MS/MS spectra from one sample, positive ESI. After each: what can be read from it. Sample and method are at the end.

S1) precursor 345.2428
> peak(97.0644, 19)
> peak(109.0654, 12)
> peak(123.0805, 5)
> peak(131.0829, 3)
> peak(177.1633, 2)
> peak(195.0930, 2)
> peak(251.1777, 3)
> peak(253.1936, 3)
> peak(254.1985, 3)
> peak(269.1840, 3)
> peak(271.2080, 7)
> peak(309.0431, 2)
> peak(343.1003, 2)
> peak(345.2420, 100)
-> Tentatively Testosterone propionate, CCC(=O)OC1CCC2C3CCC4=CC(=O)CCC4(C)C3CCC12C or a related isomer (C22H32O3, [M+H]+). Class: Steroids and steroid derivatives. Estimated probability 0.56. Retention 5.3 min.
Fragment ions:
- 97.0644: C6H9O+
- 109.0654: C7H9O+
- 123.0805: C8H11O+
- 177.1633: C13H21+
- 271.2080: C19H27O+ (C3H6O2 lost)
- 345.2420: C22H33O3+ (precursor)
Ranked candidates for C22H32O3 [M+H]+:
- Testosterone propionate, CCC(=O)OC1CCC2C3CCC4=CC(=O)CCC4(C)C3CCC12C: 0.26
- 3-oxo-23,24-bisnor-4-cholenoate, CC(C(=O)O)C1CCC2C3CCC4=CC(=O)CCC4(C)C3CCC12C: 0.10
- CC12CCC(=O)C=C1CCC1C2CCC2(C)C(C(=O)CCO)CCC12: 0.04
- CC12CCC(=O)C=C1CCC1C2CCC2(C)C(C=C(O)CO)CCC12: 0.03
- none of these: 0.57

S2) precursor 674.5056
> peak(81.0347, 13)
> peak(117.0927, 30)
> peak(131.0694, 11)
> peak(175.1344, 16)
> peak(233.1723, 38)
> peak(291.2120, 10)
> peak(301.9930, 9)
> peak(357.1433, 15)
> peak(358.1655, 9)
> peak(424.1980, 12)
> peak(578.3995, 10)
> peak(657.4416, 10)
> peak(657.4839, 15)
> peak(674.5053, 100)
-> Composition C33H72NO12+; not identified further. A better scan would help confirm this. Retention 5.3 min.

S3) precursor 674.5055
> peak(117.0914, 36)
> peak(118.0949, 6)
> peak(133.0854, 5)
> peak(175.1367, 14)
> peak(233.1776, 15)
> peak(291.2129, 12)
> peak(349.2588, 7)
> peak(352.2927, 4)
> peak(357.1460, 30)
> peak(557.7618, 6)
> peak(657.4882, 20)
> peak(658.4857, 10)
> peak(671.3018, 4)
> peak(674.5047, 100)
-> Composition C33H72NO12+; not identified further. A better scan would help confirm this. Retention 5.3 min.

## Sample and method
Organism or sample type: Homo sapiens
MS platform: maXis
Study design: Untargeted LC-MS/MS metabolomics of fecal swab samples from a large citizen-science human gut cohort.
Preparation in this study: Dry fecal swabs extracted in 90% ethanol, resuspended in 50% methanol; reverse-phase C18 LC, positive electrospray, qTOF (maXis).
Clinical group: unhealthy (not otherwise specified)
Material: feces
Extract: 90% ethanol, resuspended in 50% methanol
Data set: AmericanGut3K dataset
